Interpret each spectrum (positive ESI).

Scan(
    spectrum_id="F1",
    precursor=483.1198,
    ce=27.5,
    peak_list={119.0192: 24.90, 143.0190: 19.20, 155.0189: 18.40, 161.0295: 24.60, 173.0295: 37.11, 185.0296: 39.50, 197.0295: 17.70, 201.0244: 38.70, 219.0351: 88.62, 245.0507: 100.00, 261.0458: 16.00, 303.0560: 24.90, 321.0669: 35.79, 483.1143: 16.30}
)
Tentative formulas, best first: C22H24N2NaO7S+ 0.08. Precursor loses C6H10O5 to 321.0669, C6H12O6 to 303.0560.

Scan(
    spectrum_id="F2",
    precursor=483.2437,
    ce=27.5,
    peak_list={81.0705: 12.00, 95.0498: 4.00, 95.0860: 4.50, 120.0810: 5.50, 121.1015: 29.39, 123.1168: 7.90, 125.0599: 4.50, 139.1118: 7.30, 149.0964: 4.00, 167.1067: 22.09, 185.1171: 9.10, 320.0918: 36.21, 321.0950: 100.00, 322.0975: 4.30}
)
Small ions: 139.1118 C9H15O+, 123.1168 C9H15+, 121.1015 C9H13+, 120.0810 C8H10N+.

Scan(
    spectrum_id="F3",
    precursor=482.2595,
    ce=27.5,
    peak_list={73.0291: (18.51, "C3H5O2+"), 81.0705: (24.30, "C6H9+"), 85.0291: (47.09, "C4H5O2+"), 93.0704: (25.10, "C7H9+"), 97.0290: (25.29, "C5H5O2+"), 107.0858: (21.80, "C8H11+"), 133.0496: (18.51, "C5H9O4+"), 135.1167: (35.01, "C10H15+"), 139.0388: (31.20, "C7H7O3+"), 153.1274: (100.00, "C10H17O+"), 166.0864: (46.41, "C9H12NO2+"), 303.0497: 92.58, 304.0524: 21.30, 306.0579: 20.80}
)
Ion formula probably C21H40NO11+. This spectrum alone may not be enough to confirm it.

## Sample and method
Source given for the study: Carya illinoinensis
MS platform: Q Exactive
Data set: Reference metabolome of Carya illinoinensis, several tissues, redundant spectra removed
